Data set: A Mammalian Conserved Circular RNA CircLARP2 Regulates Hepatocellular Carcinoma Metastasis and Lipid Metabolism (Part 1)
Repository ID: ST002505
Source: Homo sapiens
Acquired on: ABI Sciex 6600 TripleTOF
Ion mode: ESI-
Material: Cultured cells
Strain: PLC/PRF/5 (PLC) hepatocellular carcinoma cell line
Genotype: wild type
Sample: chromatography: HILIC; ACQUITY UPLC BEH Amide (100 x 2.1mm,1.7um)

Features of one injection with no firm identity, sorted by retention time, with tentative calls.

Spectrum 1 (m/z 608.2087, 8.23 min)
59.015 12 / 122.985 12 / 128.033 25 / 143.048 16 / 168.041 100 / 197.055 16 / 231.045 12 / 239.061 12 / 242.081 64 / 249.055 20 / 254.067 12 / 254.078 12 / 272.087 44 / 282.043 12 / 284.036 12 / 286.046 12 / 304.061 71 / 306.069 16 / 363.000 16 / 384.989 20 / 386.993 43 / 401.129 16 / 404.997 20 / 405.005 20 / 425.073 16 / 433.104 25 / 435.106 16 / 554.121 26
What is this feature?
Fragments with one fitting formula: 59.015 C2H3O2-. Ranked ion formulas (unconfirmed): C27H34N3O13-, score 0.11. The spectrum may be mixed.

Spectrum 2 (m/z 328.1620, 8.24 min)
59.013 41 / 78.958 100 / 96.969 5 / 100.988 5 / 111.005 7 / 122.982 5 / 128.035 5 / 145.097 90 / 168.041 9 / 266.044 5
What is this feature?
Fragments with one fitting formula: 145.097 C6H13N2O2-, 59.013 C2H3O2-.

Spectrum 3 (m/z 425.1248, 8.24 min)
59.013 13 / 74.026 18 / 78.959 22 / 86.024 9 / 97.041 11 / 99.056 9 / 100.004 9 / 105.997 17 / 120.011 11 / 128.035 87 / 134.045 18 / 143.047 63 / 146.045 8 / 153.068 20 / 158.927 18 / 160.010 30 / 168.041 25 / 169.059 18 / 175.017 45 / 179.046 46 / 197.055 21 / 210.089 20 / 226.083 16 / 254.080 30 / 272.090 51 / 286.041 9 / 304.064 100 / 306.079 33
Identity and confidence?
Fragments with one fitting formula: 128.035 C5H6NO3-, 100.004 C3H2NO3-, 99.056 C4H7N2O-, 97.041 C4H5N2O-, 86.024 C3H4NO2-, 74.026 C2H4NO2-, 59.013 C2H3O2-. Ranked ion formulas (unconfirmed): C16H21N6O6S-, score 0.11.

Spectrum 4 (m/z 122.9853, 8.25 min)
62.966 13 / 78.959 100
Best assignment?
The ion is C2H4O4P-. Confidence 0.99.
Peak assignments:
- 78.959 O3P- (loss of C2H4O)

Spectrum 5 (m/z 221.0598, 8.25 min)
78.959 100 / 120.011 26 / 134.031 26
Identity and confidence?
The ion is C7H13N2O4S-. A better scan would help confirm this. Some main peaks are unassigned, so the spectrum may be mixed.

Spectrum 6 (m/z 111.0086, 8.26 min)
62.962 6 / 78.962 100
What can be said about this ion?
Likely formula C5H4O3 ([M-H]-, ion C5H3O3-). Some main peaks are unassigned, so the spectrum may be mixed.

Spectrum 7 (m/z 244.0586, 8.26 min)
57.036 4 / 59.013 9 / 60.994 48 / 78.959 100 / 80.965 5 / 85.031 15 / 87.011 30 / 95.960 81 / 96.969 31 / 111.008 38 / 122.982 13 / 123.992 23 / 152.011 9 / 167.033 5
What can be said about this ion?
Best ion formula, uncertain: C6H15NO7P-. Another ion of the same compound would help confirm this. Confidence 0.54.
Peak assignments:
- 152.011 C3H7NO4P- (loss of C3H8O3)
- 111.008 C5H3O3-
- 96.969 H2O4P-
- 78.959 O3P-
- 60.994 CHO3-
- 59.013 C2H3O2-

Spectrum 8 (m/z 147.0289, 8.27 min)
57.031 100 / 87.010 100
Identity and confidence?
Best ion formula, uncertain: C5H7O5-. A better scan would help confirm this. Confidence 0.83.
Peak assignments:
- 87.010 C3H3O3- (loss of C2H4O2)
